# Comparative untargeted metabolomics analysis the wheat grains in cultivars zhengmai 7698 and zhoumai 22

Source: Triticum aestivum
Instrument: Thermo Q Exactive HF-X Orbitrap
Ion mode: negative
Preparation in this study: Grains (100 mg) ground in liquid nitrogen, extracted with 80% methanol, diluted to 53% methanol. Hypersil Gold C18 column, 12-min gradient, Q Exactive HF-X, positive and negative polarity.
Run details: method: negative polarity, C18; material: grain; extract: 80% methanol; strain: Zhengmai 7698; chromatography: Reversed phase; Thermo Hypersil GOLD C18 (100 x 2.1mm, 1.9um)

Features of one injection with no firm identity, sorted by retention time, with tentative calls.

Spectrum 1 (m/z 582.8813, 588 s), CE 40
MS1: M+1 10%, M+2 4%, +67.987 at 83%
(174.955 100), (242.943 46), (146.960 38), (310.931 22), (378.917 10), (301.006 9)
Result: Likely inorganic or metal-containing ion.

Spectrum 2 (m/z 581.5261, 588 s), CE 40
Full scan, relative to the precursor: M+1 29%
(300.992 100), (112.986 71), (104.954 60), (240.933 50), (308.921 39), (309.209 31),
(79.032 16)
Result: Likely inorganic or metal-containing ion.

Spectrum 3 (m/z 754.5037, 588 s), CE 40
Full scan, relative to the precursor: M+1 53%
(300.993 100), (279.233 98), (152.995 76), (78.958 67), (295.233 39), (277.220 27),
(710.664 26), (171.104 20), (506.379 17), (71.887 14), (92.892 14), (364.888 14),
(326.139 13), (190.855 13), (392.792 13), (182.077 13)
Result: Ion formula probably C41H73NO9P-. A better scan would help confirm this.

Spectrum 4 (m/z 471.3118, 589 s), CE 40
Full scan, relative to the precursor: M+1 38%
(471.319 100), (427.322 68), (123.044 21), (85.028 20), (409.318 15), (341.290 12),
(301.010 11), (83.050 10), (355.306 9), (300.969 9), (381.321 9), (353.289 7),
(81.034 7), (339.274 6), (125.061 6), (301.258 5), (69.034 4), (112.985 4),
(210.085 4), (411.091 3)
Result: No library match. No confident formula.

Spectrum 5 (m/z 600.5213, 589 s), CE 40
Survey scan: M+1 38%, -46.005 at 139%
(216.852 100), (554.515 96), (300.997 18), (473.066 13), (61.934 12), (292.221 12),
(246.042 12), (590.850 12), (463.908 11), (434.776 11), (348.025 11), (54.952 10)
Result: Ion formula probably C35H70NO6-. Much of the strong signal is not assigned to this ion.

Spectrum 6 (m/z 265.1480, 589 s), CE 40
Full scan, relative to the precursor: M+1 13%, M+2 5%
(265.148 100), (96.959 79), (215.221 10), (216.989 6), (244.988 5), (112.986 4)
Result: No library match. Ranked ion formulas (unconfirmed): C12H25O4S- (score 0.38, explains 34%).

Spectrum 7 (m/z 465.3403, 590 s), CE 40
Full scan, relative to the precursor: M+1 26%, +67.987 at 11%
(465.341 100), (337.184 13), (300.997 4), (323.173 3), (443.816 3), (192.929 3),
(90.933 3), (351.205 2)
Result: Ion formula probably C28H47O5-. The selected precursor is its M+2 isotope peak.

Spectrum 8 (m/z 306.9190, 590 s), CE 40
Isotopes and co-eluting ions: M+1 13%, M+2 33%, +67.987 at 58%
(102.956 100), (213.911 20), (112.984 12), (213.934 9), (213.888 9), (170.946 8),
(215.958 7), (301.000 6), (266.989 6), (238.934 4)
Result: Likely inorganic or metal-containing ion.

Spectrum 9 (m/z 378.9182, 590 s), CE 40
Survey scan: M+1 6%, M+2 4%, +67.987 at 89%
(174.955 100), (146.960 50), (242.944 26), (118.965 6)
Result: Likely inorganic or metal-containing ion.

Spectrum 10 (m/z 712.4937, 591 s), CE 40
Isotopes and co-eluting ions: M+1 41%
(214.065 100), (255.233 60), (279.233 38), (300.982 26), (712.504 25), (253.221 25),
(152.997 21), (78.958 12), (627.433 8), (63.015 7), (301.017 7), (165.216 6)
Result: Likely formula C39H72NO8P ([M-H]-, ion C39H71NO8P-).

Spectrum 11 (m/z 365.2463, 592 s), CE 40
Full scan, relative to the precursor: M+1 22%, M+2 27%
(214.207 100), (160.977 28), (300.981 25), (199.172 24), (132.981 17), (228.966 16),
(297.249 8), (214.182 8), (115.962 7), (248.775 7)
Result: Ion formula probably C19H38ClO4-. Another ion of the same compound would help confirm this.

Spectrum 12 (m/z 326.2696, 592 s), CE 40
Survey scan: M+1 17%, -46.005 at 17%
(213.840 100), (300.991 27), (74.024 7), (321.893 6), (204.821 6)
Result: Ion formula C19H36NO3-; adduct and structure open. May be an in-source fragment. Much of the strong signal is not assigned to this ion.

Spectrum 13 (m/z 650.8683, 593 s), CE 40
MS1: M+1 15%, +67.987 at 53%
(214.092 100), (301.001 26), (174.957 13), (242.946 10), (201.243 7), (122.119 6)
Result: Likely inorganic or metal-containing ion. A better scan would help confirm this.

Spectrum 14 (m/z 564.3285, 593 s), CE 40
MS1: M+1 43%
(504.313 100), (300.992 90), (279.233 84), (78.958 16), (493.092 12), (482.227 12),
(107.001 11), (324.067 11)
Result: Ion formula probably C27H51NO9P-.

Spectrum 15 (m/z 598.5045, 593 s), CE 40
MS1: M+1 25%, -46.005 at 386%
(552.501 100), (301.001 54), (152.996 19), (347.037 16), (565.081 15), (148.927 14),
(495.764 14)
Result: Ion formula probably C35H68NO6-.

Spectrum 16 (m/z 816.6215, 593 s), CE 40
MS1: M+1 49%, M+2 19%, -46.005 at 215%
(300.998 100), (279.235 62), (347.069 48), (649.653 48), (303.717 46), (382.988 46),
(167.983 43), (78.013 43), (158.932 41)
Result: Ion formula probably C45H86NO11-. Another ion of the same compound would help confirm this.

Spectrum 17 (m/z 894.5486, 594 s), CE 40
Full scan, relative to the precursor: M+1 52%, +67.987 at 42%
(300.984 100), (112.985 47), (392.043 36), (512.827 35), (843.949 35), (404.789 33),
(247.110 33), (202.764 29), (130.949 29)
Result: Ion formula probably C46H82NNaO12P-. Another ion of the same compound would help confirm this.

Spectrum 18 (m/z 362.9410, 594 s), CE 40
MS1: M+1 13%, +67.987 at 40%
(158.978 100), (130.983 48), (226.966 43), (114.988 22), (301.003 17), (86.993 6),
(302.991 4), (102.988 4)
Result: Likely inorganic or metal-containing ion.

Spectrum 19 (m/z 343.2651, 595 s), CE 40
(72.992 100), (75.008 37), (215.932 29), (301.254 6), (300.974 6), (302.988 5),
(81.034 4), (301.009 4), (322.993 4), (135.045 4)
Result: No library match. No confident formula. The spectrum may be mixed.
